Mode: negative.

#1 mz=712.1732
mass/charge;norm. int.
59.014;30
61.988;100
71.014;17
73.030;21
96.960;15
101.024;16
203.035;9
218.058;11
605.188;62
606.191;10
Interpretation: Small ions: 101.024 C4H5O3-, 73.030 C3H5O2-, 71.014 C3H3O2-, 59.014 C2H3O2-. Formula: undetermined. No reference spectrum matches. CE 27.5.

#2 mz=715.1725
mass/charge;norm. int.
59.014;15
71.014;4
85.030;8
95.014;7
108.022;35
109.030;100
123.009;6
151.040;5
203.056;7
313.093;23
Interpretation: Tentative formulas, best first: C30H35O20- 0.88. Top candidate: [M-H]- of C30H36O20. Under C30H35O20-: fragment formulas: 313.093 C14H17O8-, 203.056 C8H11O6-, 151.040 C8H7O3-, 109.030 C6H5O2-, 95.014 C5H3O2-, 85.030 C4H5O2-, 59.014 C2H3O2-. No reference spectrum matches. CE 27.5.

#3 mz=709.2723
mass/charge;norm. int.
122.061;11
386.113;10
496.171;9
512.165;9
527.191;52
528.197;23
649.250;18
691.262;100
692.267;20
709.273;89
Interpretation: Precursor loses H2O to 691.262. Small ions: 122.061 C7H8NO-. Tentative formulas, best first: C33H40F3N4O10- 0.33. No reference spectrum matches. CE 27.5.

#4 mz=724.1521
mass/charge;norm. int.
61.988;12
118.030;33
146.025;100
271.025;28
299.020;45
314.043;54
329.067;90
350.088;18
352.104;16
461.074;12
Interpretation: Tentative formulas, best first: C34H30NO17- 0.77. Under C34H30NO17-: fragment formulas: 461.074 C21H17O12-, 352.104 C16H18NO8-, 350.088 C16H16NO8-, 329.067 C17H13O7-, 118.030 C7H4NO-. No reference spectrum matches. CE 27.5.

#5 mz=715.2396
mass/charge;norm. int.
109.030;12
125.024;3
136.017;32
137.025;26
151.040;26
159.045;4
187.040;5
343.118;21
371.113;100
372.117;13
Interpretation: Tentative formulas, best first: C39H39O13- 0.87; C27H43N2O20- 0.08. Top candidate: [M-H]- of C39H40O13. Under C39H39O13-: fragments: 371.113 C20H19O7-, 343.118 C19H19O6-, 187.040 C11H7O3-, 159.045 C10H7O2-, 151.040 C8H7O3-, 137.025 C7H5O3-, 109.030 C6H5O2-. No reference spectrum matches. CE 27.5.

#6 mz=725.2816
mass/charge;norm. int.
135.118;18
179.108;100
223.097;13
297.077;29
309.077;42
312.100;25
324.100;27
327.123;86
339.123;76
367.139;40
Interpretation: Small ions: 135.118 C10H15-. Formula: undetermined. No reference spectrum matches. CE 27.5.

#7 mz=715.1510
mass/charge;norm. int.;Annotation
59.014;29;C2H3O2-
147.045;77;C9H7O2-
165.056;63;C9H9O3-
207.066;50;C11H11O4-
255.030;14;
271.025;34;
300.027;69;
301.034;33;
463.088;100;C21H19O12-
464.092;12;
Interpretation: Likely formula C33H32O18 ([M-H]-, ion C33H31O18-). Class: Flavonoids. Estimated probability 0.80. CE 27.5.

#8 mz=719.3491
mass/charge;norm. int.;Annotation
59.014;12;C2H3O2-
61.988;21;
71.014;9;C3H3O2-
87.009;8;C3H3O3-
179.107;9;
197.118;85;C11H17O3-
209.118;71;C12H17O3-
687.323;100;C33H51O15- loss of CH4O
688.326;21;
719.351;32;precursor
Interpretation: Ion formula probably C34H55O16-. Estimated probability 0.59. CE 27.5.

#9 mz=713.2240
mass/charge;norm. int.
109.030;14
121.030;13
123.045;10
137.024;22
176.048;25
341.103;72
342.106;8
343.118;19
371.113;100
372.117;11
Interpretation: Tentative formulas, best first: C39H37O13- 0.85. Top candidate: [M-H]- of C39H38O13. Under C39H37O13-: fragment formulas: 371.113 C20H19O7-, 343.118 C19H19O6-, 341.103 C19H17O6-, 137.024 C7H5O3-, 123.045 C7H7O2-, 121.030 C7H5O2-, 109.030 C6H5O2-. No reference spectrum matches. CE 27.5.

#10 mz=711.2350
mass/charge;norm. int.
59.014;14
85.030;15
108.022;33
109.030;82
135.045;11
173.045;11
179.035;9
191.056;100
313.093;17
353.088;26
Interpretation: Tentative formulas, best first: C29H43O20- 0.85; C42H35N2O9- 0.12. Under C29H43O20-: main product ions: 353.088 C16H17O9-, 313.093 C14H17O8-, 191.056 C7H11O6-, 179.035 C9H7O4-, 173.045 C7H9O5-, 135.045 C8H7O2-, 109.030 C6H5O2-, 85.030 C4H5O2-, 59.014 C2H3O2-. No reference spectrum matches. CE 27.5.

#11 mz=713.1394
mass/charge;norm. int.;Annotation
59.014;9;C2H3O2-
61.988;48;
79.957;6;
96.960;100;HO4S-
103.004;4;C3H3O4-
241.002;22;C6H9O8S-
283.013;5;
627.138;20;
669.149;22;C29H33O16S- loss of CO2
713.139;16;precursor
Interpretation: Ion formula probably C30H33O18S-. Estimated probability 0.57. CE 27.5.

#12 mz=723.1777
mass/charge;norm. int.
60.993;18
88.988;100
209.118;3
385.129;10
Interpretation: Tentative formulas, best first: C37H31N4O10S- 0.13. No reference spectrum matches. CE 27.5.

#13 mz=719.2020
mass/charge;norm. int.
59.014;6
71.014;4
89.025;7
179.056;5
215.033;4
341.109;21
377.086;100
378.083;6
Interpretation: Small ions: 89.025 C3H5O3-, 59.014 C2H3O2-. Formula: undetermined. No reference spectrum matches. CE 27.5.

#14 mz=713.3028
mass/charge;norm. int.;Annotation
59.014;54;C2H3O2-
71.014;21;C3H3O2-
85.030;41;C4H5O2-
285.186;30;C19H25O2-
287.202;42;C19H27O2-
435.239;20;C24H35O7-
447.239;77;C25H35O7-
465.250;47;C25H37O8-
489.249;80;C27H37O8-
507.260;100;C27H39O9-
Interpretation: Likely formula C34H50O16 ([M-H]-, ion C34H49O16-). Estimated probability 0.84. CE 27.5.

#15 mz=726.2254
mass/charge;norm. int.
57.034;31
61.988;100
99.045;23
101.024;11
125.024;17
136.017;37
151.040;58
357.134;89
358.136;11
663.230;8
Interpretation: Small ions: 151.040 C8H7O3-, 125.024 C6H5O3-, 101.024 C4H5O3-, 99.045 C5H7O2-, 57.034 C3H5O-. Formula: undetermined. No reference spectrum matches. CE 27.5.

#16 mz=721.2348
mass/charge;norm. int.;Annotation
60.993;18;CHO3-
61.988;4;
88.988;100;C2HO4-
89.024;3;
171.103;4;C9H15O3-
209.118;7;C12H17O3-
371.113;3;
Interpretation: Ion formula probably C34H41O17-. Estimated probability 0.76. CE 27.5.

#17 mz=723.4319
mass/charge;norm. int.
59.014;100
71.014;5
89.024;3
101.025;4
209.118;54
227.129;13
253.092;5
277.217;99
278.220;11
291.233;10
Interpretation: Small ions: 71.014 C3H3O2-, 59.014 C2H3O2-. Formula: undetermined. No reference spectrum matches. CE 27.5.

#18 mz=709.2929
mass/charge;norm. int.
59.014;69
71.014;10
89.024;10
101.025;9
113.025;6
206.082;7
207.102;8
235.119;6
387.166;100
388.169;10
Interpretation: Small ions: 113.025 C5H5O3-, 101.025 C4H5O3-, 89.024 C3H5O3-, 71.014 C3H3O2-, 59.014 C2H3O2-. Formula: undetermined. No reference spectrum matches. CE 27.5.

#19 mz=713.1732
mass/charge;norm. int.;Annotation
59.014;20;C2H3O2-
85.030;100;C4H5O2-
111.009;11;C5H3O3-
129.019;23;C5H5O4-
167.035;18;C8H7O4-
287.201;13;
435.238;12;
447.239;26;
465.250;28;
507.260;54;
Interpretation: Ion formula probably C34H33O17-. Estimated probability 0.87. CE 27.5.

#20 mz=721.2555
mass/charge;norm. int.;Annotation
93.035;27;C6H5O-
134.037;85;C8H6O2-•
135.045;59;C8H7O2-
173.046;95;C7H9O5-
179.035;52;C9H7O4-
191.056;72;C7H11O6-
193.051;100;C10H9O4-
195.139;9;C12H19O2-
353.088;84;C16H17O9-
367.103;62;C17H19O9-
Interpretation: Ion formula probably C31H45O19-. Estimated probability 0.59. CE 27.5.

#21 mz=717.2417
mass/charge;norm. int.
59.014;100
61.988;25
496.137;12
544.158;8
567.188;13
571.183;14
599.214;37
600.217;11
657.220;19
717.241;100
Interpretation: Precursor loses C2H4O2 to 657.220, C6H10O4 to 571.183. Small ions: 59.014 C2H3O2-. Formula: undetermined. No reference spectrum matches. CE 27.5.

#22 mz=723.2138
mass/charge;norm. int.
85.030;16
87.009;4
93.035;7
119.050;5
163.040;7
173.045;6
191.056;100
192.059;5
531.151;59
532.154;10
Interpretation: Small ions: 93.035 C6H5O-, 85.030 C4H5O2-. Formula: undetermined. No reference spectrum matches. CE 27.5.

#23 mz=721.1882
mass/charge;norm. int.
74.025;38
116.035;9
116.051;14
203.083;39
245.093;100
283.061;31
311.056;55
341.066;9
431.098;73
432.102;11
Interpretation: Small ions: 116.051 C8H6N-, 116.035 C4H6NO3-, 74.025 C2H4NO2-. Possible markers: 74.025 (glycinate). Formula: undetermined. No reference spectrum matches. CE 27.5.

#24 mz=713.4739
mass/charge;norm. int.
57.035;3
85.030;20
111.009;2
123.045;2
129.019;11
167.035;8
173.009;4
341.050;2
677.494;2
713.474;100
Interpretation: Small ions: 123.045 C7H7O2-, 111.009 C5H3O3-, 85.030 C4H5O2-, 57.035 C3H5O-. Formula: undetermined. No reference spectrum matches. CE 27.5.

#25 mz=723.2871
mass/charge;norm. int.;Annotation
59.014;86;C2H3O2-
61.988;4;
177.019;6;C9H5O4-
177.055;4;
205.050;5;C11H9O4-
371.113;100;C20H19O7-
372.118;13;
413.124;7;
469.186;92;C26H29O8-
470.190;14;
Interpretation: Ion formula probably C35H47O16-. Estimated probability 0.83. CE 27.5.

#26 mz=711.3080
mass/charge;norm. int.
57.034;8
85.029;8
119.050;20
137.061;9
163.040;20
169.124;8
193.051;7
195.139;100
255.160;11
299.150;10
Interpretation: Small ions: 169.124 C10H17O2-, 85.029 C4H5O2-, 57.034 C3H5O-. Formula: undetermined. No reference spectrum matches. CE 27.5.

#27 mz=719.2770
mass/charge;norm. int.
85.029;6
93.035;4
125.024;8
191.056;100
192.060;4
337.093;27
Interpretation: Small ions: 125.024 C6H5O3-, 85.029 C4H5O2-. Formula: undetermined. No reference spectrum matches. CE 27.5.

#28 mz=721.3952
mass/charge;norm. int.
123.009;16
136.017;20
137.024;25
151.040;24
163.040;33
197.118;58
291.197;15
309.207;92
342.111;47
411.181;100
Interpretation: Small ions: 151.040 C8H7O3-. Formula: undetermined. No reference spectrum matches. CE 27.5.

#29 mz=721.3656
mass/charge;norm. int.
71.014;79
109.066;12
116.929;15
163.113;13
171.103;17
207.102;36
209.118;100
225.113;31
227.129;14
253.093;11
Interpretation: Small ions: 163.113 C11H15O-, 109.066 C7H9O-, 71.014 C3H3O2-. Formula: undetermined. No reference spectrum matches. CE 27.5.

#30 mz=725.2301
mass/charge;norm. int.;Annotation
59.014;40;C2H3O2-
71.014;62;C3H3O2-
85.030;32;C4H5O2-
89.024;29;C3H5O3-
101.024;39;C4H5O3-
113.025;28;C5H5O3-
161.045;25;C6H9O5-
179.056;25;C6H11O6-
221.066;41;C8H13O7-
725.230;100;precursor
Interpretation: Ion formula probably C33H41O18-. Estimated probability 0.83. CE 27.5.

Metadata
Organism listed for the study: Zanthoxylum armatum
Mass spectrometer: Q Exactive
Dataset: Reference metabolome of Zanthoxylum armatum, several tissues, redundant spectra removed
